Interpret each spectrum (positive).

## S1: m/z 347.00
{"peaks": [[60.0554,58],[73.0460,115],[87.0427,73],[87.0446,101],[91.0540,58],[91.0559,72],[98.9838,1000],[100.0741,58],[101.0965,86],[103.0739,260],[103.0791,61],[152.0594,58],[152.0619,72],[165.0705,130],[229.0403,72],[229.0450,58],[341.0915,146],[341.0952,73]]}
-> Low-mass fragments fit 101.0965 C6H13O+, 91.0540 C7H7+, 87.0446 C4H7O2+. Retention 90 s.

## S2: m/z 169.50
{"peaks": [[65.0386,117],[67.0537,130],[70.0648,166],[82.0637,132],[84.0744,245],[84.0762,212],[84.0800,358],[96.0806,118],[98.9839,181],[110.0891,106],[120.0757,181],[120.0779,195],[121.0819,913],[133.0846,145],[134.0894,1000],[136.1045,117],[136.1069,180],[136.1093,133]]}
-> Unknown. Retention 91 s.

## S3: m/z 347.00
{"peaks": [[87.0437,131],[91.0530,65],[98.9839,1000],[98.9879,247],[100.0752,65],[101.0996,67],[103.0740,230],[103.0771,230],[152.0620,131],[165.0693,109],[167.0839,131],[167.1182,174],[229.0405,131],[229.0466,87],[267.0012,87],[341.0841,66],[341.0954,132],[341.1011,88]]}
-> Low-mass fragments fit 87.0437 C4H7O2+. Retention 91 s.

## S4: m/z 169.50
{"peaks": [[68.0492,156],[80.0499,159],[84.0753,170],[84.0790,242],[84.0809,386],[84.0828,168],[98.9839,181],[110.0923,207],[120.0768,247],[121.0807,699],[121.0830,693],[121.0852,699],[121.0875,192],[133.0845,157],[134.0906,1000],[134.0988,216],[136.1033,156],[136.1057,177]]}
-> Unknown. Retention 91 s.

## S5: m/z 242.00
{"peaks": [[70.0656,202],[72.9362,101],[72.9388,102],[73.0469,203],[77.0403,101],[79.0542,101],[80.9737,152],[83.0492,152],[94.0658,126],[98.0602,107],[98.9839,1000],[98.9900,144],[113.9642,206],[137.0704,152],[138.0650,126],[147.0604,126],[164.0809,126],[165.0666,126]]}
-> Likely inorganic or metal-containing ion. This scan alone may not settle the call. Retention 91 s.

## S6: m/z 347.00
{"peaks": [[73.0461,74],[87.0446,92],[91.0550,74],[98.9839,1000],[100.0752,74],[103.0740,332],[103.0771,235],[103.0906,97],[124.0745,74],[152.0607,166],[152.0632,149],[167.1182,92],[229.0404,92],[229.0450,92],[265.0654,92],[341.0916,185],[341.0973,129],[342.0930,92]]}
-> Low-mass fragments fit 87.0446 C4H7O2+. Retention 91 s.

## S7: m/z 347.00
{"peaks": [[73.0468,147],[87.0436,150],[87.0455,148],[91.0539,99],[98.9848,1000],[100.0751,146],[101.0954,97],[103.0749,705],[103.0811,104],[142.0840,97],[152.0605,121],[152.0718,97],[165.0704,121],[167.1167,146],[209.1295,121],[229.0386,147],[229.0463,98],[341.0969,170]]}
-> Low-mass fragments fit 91.0539 C7H7+. Retention 92 s.

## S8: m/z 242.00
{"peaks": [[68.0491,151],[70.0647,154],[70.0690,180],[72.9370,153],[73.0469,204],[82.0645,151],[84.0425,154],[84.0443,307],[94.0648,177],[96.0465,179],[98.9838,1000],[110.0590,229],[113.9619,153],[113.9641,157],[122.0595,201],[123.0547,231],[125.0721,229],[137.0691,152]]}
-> Likely inorganic or metal-containing ion. This scan alone may not settle the call. Retention 92 s.

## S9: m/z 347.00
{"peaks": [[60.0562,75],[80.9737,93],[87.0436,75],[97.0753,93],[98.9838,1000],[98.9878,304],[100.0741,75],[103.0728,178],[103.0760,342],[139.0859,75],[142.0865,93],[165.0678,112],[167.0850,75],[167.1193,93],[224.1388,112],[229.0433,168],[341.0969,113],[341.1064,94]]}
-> Low-mass fragments fit 142.0865 C7H12NO2+. Retention 92 s.

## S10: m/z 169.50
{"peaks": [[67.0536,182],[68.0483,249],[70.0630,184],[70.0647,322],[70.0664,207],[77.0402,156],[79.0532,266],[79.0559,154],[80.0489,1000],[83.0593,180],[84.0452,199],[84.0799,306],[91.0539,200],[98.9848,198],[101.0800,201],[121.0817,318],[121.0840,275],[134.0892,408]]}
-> No confident match or formula. Retention 92 s.

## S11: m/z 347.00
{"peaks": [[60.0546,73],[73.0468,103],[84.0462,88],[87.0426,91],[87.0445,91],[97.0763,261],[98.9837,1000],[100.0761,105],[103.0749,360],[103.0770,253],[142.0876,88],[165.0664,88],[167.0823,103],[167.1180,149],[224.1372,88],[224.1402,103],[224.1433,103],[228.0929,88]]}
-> Low-mass fragments fit 100.0761 C5H10NO+, 97.0763 C5H9N2+, 87.0445 C4H7O2+. Retention 92 s.

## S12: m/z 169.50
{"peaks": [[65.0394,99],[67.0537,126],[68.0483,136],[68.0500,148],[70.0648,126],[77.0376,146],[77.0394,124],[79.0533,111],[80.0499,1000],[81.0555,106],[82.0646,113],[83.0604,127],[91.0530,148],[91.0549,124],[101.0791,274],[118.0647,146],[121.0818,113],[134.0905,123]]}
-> Not annotated. Retention 93 s.

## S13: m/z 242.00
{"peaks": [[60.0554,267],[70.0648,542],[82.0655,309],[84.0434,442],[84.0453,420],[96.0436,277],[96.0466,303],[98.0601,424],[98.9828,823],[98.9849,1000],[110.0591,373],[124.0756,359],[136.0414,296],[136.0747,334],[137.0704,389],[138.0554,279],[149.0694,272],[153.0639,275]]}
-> Likely inorganic or metal-containing ion. This scan alone may not settle the call. Retention 93 s.

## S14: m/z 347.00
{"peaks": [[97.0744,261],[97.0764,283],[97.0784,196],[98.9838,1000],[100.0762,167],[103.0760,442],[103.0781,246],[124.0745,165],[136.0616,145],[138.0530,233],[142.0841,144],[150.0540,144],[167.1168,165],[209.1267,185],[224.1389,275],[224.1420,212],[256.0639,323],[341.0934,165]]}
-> Low-mass fragments fit 136.0616 C5H6N5+, 100.0762 C5H10NO+, 97.0764 C5H9N2+. Retention 93 s.

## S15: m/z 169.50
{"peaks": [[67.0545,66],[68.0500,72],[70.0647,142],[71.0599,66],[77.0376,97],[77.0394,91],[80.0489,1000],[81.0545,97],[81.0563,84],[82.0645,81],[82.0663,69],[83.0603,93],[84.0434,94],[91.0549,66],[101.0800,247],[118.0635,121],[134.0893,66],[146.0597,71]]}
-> Unassigned. Retention 93 s.

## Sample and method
Organism listed for the study: Water
Study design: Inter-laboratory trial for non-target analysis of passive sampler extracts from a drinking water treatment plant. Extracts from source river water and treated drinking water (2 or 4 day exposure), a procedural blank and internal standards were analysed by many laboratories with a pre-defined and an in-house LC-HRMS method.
Material: drinking water passive sampler extract
Method: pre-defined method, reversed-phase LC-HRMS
